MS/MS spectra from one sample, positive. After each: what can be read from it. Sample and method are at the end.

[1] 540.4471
85.1015 13 C6H13+
87.0439 3
89.0597 100
97.1012 3
102.0912 2
117.0910 4
123.1167 3
133.0858 51
177.1123 17
283.2627 8 C18H35O2+
285.2781 3
327.2013 4
340.3223 10
523.4211 13 C28H59O8+ (NH3 lost)
ID: Tentatively CCCCCCCCCCCCCCOCCOCCOCCOCCOCCOCCOCCO or a related isomer (C28H58O8, [M+NH4]+). Class: Organooxygen compounds. (p = 0.54). Retention time: 5.7 min.
Structure candidates for C28H58O8 [M+NH4]+, most likely first: CCCCCCCCCCCCCCOCCOCCOCCOCCOCCOCCOCCO (54%) | not listed (46%)

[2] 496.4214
83.0858 4 C6H11+
85.1014 15 C6H13+
89.0598 100
97.1016 3
133.0859 47
177.1119 15
283.1740 16
285.2780 4
479.3944 16 C26H55O7+ (NH3 lost)
ID: Tentatively 3,6,9,12,15,18-Hexaoxadotriacontan-1-ol, CCCCCCCCCCCCCCOCCOCCOCCOCCOCCOCCO or a related isomer (C26H54O7, [M+NH4]+). Class: Organooxygen compounds. (p = 0.59). Retention time: 5.7 min.
Structure candidates for C26H54O7 [M+NH4]+, most likely first: 3,6,9,12,15,18-Hexaoxadotriacontan-1-ol, CCCCCCCCCCCCCCOCCOCCOCCOCCOCCOCCO (59%) | not listed (41%)

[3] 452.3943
85.1013 14 C6H13+
89.0598 100
133.0860 56
151.0965 3
177.1115 13
239.1488 23 C10H23O6+
276.7218 3
371.9168 3
435.3651 25
444.3377 3
ID: [M+NH4]+ of C24H50O6; probably CCCCCCCCCCCCCCOCCOCCOCCOCCOCCO or a near isomer. Class: Organooxygen compounds. (p = 0.73). Retention time: 5.7 min.
Structure candidates for C24H50O6 [M+NH4]+, most likely first: CCCCCCCCCCCCCCOCCOCCOCCOCCOCCO (73%) | not listed (27%)

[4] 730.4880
79.0545 12 C6H7+
81.0700 18 C6H9+
83.0493 12 C5H7O+
93.0701 11 C7H9+
95.0855 19 C7H11+
107.0491 18 C7H7O+
107.0853 12 C8H11+
163.1121 21 C11H15O+
184.0728 24 C9H12O4+•
219.1745 13 C15H23O+
323.1483 66 C17H23O6+
379.2116 43 C21H31O6+
415.1749 14 C23H27O7+
471.1924 21
489.2125 14 C26H33O9+
527.2634 13
573.4872 100 C37H65O4+
601.5203 35
ID: C42H68NO9+; most likely C42H64O9 as [M+NH4]+. No structure assigned. This scan alone may not settle the call. (p = 0.84). Retention time: 5.7 min.
Structure candidates for C42H64O9 [M+NH4]+, most likely first: CCC(=O)OCC(CO)(COC(=O)CCc1cc(C(C)(C)C)c(O)c(C(C)(C)C)c1)COC(=O)CCc1cc(C(C)(C)C)c(O)c(C(C)(C)C)c1 (in silico) (9%) | CC(C)(C)c1cc(CCC(=O)OCC(CO)(COCC2CO2)COC(=O)CCc2cc(C(C)(C)C)c(O)c(C(C)(C)C)c2)cc(C(C)(C)C)c1O (in silico) (7%) | not listed (84%)

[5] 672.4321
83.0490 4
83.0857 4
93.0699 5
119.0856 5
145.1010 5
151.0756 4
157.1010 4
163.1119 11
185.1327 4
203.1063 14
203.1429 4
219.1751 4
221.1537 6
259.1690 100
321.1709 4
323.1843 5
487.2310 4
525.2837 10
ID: Candidate ion formulas, none certain: C35H62NO11+ 0.71. Top candidate: [M+NH4]+ of C35H58O11. Under C35H62NO11+: fragment formulas: 323.1843 C18H27O5+, 259.1690 C17H23O2+, 221.1537 C14H21O2+, 203.1063 C13H15O2+, 163.1119 C11H15O+, 151.0756 C9H11O2+, 145.1010 C11H13+, 119.0856 C9H11+, 93.0699 C7H9+, 83.0490 C5H7O+. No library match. Retention time: 5.7 min.

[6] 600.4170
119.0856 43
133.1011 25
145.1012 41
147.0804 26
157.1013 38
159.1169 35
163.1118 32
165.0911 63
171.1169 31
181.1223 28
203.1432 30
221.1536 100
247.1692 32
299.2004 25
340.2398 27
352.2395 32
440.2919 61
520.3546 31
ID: Fragments with one fitting formula: 171.1169 C13H15+, 163.1118 C11H15O+, 159.1169 C12H15+, 157.1013 C12H13+, 145.1012 C11H13+, 133.1011 C10H13+, 119.0856 C9H11+. Candidate ion formulas, none certain: C36H59NO4P+ 0.13. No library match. Retention time: 5.8 min.

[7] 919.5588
86.0108 4
106.9780 5
198.9742 5
381.9087 6
482.7250 6
511.2346 7
539.2297 9 C31H31N4O5+
571.2574 12
581.2396 100 C33H33N4O6+
599.2509 88 C33H35N4O7+
684.1646 7
859.5333 36
877.5501 21 C53H73N4O7+ (C2H2O lost)
ID: Tentative composition C55H75N4O8+. (p = 0.63). Retention time: 5.9 min.

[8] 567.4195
81.0700 14 C6H9+
93.0700 21 C7H9+
95.0856 16 C7H11+
105.0701 25 C8H9+
119.0856 33 C9H11+
121.1009 33 C9H13+
133.1012 21 C10H13+
135.1173 15 C10H15+
145.1013 25 C11H13+
147.0807 14 C10H11O+
157.1017 13 C12H13+
159.1171 8 C12H15+
165.0910 55 C10H13O2+
169.1011 8 C13H13+
171.1169 15 C13H15+
203.1435 15 C14H19O+
221.1539 100 C14H21O2+
567.4204 31 C40H55O2+ precursor
ID: C40H55O2+; most likely C40H54O2 as [M+H]+. No structure assigned. Class: Prenol lipids. (p = 0.80). Retention time: 5.9 min.
Structure candidates for C40H54O2 [M+H]+, most likely first: Diatoxanthin, CC(C#CC1=C(C)CC(O)CC1(C)C)=CC=CC(C)=CC=CC=C(C)C=CC=C(C)C=CC1=C(C)CC(O)CC1(C)C (7%) | CC(C#CC1=C(C)CCCC1(C)C)=CC=CC(C)=CC=CC=C(C)C=CC=C(C)C=CC12OC(CC1(C)C)CC2(C)O (in silico) (3%) | not listed (90%)

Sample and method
Source: Cucumis melo
Mass spectrometer: Q Exactive
Sample metadata: material: stem 1; treatment: Pseudomonas 1606
Study: bacterized plants
